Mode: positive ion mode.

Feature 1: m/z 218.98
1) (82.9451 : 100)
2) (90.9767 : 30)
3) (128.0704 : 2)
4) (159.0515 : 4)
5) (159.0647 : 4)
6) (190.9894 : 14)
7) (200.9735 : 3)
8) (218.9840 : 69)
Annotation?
Reads as inorganic or metal-containing ion. Elutes at 35 s.

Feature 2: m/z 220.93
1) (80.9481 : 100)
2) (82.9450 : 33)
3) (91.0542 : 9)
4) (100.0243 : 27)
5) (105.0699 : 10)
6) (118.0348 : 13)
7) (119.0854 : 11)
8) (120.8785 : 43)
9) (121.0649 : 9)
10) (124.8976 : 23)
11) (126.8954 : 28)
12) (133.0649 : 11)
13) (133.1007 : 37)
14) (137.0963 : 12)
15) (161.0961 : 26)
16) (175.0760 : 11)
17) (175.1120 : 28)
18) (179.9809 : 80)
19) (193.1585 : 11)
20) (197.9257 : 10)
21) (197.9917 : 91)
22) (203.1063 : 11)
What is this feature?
Reads as inorganic or metal-containing ion. A better scan would help confirm this. Elutes at 36 s.

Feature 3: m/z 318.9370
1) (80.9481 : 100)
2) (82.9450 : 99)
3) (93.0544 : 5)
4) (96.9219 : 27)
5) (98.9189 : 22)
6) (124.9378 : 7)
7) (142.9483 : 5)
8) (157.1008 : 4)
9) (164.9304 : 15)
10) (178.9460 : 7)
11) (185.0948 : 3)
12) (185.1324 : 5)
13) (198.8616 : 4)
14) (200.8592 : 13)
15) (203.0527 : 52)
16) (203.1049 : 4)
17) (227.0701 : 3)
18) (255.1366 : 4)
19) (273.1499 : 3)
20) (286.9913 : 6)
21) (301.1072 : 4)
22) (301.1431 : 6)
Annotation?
Reads as inorganic or metal-containing ion. Elutes at 37 s.

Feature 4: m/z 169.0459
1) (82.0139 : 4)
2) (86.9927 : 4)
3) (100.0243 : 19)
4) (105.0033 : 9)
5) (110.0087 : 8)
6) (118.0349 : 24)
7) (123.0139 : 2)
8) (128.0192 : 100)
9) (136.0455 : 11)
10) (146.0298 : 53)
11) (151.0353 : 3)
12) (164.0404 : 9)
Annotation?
Probably not a sample metabolite as such: magnesium adduct ion, MgC5H9N2O3+. Elutes at 33 s.

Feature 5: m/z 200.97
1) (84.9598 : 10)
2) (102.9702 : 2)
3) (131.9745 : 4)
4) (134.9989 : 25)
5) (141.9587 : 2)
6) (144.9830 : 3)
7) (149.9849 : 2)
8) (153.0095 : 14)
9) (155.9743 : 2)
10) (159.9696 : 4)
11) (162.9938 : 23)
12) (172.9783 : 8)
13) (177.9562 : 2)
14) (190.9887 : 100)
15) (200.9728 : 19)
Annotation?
Probably not a sample metabolite as such: iron adduct ion, FeC3H8NO4Na+. A better scan would help confirm this. Elutes at 33 s.

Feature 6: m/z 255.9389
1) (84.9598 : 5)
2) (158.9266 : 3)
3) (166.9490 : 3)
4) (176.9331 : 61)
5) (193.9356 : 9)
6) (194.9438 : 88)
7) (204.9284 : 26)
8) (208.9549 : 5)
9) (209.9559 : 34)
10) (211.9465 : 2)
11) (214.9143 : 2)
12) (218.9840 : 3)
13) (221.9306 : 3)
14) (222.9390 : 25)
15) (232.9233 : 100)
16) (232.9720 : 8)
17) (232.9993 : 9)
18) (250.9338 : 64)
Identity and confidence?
Reads as inorganic or metal-containing ion. Elutes at 33 s.

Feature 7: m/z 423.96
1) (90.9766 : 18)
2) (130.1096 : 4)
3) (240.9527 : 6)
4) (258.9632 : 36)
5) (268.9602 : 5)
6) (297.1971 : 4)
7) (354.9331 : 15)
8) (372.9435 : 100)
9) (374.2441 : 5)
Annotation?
Reads as inorganic or metal-containing ion. Elutes at 34 s.

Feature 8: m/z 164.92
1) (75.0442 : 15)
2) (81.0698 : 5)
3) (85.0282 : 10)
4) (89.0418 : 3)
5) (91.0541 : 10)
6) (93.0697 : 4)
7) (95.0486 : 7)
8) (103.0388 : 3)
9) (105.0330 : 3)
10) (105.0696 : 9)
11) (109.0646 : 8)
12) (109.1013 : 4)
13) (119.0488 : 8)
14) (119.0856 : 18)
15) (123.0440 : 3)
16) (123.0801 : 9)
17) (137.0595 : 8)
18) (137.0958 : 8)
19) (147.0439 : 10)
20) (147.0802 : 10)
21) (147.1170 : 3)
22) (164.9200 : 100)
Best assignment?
No formula scored well. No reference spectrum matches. Elutes at 37 s.

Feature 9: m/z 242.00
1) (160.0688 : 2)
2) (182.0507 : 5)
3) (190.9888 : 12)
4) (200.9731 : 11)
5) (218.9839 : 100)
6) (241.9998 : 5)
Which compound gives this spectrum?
Reads as inorganic or metal-containing ion. Elutes at 34 s.

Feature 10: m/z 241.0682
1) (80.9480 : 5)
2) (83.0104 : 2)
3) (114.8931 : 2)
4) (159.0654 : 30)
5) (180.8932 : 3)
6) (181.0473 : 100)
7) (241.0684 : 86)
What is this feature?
Small ions: 159.0654 C7H11O4+. No formula scored well. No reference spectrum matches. Elutes at 36 s.

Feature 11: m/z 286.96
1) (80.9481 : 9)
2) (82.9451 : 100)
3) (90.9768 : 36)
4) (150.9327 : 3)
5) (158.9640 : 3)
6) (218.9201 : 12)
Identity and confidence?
Reads as inorganic or metal-containing ion. Elutes at 35 s.

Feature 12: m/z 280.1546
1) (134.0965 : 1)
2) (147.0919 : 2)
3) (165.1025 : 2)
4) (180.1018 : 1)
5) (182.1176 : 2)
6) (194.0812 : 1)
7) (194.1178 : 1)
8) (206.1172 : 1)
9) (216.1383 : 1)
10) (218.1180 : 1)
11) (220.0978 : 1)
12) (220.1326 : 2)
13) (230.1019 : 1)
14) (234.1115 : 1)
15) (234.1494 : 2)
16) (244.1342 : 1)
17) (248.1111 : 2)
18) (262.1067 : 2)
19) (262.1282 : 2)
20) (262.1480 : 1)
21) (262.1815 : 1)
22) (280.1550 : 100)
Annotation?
Small ions: 147.0919 C9H11N2+, 134.0965 C9H12N+. No formula scored well. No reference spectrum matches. Elutes at 39 s.

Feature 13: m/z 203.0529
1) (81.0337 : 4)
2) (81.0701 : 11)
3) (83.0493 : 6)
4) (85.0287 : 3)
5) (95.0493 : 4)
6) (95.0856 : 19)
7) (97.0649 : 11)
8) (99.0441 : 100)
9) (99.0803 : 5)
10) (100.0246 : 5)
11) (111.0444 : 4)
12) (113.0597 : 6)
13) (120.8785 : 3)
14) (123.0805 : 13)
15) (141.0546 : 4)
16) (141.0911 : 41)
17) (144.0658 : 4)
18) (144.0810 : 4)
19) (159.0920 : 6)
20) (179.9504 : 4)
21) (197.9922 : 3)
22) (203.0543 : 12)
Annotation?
No formula scored well. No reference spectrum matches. Elutes at 38 s.

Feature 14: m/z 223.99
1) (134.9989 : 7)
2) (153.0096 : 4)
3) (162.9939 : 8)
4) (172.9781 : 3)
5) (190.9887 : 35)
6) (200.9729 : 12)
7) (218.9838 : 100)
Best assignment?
Reads as metal adduct ion. Elutes at 34 s.

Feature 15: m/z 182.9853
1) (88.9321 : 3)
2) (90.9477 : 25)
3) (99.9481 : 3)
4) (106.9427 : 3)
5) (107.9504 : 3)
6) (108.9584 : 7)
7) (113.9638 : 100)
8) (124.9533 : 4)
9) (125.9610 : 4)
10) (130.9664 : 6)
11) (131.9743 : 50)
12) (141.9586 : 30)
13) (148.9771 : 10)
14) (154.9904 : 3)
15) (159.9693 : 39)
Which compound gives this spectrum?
Probably not a sample metabolite as such: iron adduct ion, FeC5H7N2O2+. Elutes at 31 s.

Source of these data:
Source given for the study: environmental samples
Acquired on: Q Exactive
Extract: solid-phase extraction (PPL)
Material: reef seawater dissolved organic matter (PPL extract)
Setting: coral reef, Moorea
Data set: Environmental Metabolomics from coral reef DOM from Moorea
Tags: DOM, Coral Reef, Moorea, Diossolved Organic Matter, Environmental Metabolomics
